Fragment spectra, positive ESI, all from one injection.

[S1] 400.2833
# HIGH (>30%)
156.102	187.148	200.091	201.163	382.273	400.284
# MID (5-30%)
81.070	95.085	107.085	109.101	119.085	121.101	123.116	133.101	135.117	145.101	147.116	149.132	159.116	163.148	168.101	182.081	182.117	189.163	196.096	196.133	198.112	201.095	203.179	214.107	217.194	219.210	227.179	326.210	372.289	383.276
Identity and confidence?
Likely formula C25H37NO3 ([M+H]+, ion C25H38NO3+). tR 531 s.
Peak formulas, by exact mass: 81.070 = C6H9+ | 95.085 = C7H11+ | 107.085 = C8H11+ | 109.101 = C8H13+ | 119.085 = C9H11+ | 121.101 = C9H13+ | 123.116 = C9H15+ | 133.101 = C10H13+ | 135.117 = C10H15+ | 145.101 = C11H13+ | 147.116 = C11H15+ | 149.132 = C11H17+ | 156.102 = C8H14NO2+ | 159.116 = C12H15+ | 163.148 = C12H19+ | 168.101 = C9H14NO2+ | 182.081 = C9H12NO3+ | 182.117 = C10H16NO2+ | 187.148 = C14H19+ | 189.163 = C14H21+ | 196.096 = C10H14NO3+ | 196.133 = C11H18NO2+ | 198.112 = C10H16NO3+ | 201.163 = C15H21+ | 203.179 = C15H23+ | 217.194 = C16H25+ | 219.210 = C16H27+ | 227.179 = C17H23+ | 326.210 = C21H28NO2+ loss of C4H10O | 372.289 = C24H38NO2+ loss of CO | 382.273 = C25H36NO2+ loss of H2O | 400.284 = C25H38NO3+ (precursor)
Candidates for C25H37NO3 [M+H]+, with the chance of each: CC=C(C)C1C(C)=CC2CCCC(C)C2C1C(=O)C1=C(O)C(C(C)C)N(C)C1=O, p=42% | CC=C(C)C1C(C)=CC2CCCC(C)C2C1C(O)=C1C(=O)NC(C(C)CC)C1=O (in silico), p=4% | not listed, p=54%

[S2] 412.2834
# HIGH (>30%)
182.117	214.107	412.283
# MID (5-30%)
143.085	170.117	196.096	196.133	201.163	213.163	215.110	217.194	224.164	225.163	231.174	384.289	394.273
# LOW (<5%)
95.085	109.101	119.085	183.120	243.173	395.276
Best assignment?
Composition C26H38NO3+; not identified further. Class: Prenol lipids. tR 531 s.
Peak formulas, by exact mass: 95.085 = C7H11+ | 109.101 = C8H13+ | 119.085 = C9H11+ | 143.085 = C11H11+ | 170.117 = C9H16NO2+ | 182.117 = C10H16NO2+ | 196.096 = C10H14NO3+ | 196.133 = C11H18NO2+ | 201.163 = C15H21+ | 213.163 = C16H21+ | 217.194 = C16H25+ | 224.164 = C13H22NO2+ | 225.163 = C17H21+ | 231.174 = C16H23O+ | 243.173 = C17H23O+ | 384.289 = C25H38NO2+ loss of CO | 394.273 = C26H36NO2+ loss of H2O | 412.283 = C26H38NO3+ (precursor)

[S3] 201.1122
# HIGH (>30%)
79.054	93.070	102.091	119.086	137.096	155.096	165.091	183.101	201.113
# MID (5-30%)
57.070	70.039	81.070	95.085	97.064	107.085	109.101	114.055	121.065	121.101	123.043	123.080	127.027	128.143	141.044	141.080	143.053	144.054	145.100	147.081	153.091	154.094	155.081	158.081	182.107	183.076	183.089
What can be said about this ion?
Likely formula C10H16O4 ([M+H]+, ion C10H17O4+). tR 532 s.
Peak formulas, by exact mass: 57.070 = C4H9+ | 79.054 = C6H7+ | 81.070 = C6H9+ | 93.070 = C7H9+ | 95.085 = C7H11+ | 97.064 = C6H9O+ | 107.085 = C8H11+ loss of C2H6O4 | 109.101 = C8H13+ loss of C2H4O4 | 119.086 = C9H11+ loss of CH6O4 | 121.065 = C8H9O+ loss of C2H8O3 | 121.101 = C9H13+ loss of CH4O4 | 123.043 = C7H7O2+ loss of C3H10O2 | 123.080 = C8H11O+ loss of C2H6O3 | 137.096 = C9H13O+ loss of CH2O2 + H2O | 147.081 = C10H11O+ loss of 3 H2O | 153.091 = C9H13O2+ loss of CH4O2 | 165.091 = C10H13O2+ loss of 2 H2O | 183.101 = C10H15O3+ loss of H2O | 201.113 = C10H17O4+ (precursor)

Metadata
Mass spectrometer: Q Exactive
Method: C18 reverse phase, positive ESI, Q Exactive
Run type: standard
Extract: ethyl acetate
Title: Chemical and Genetic Fungal Diversity
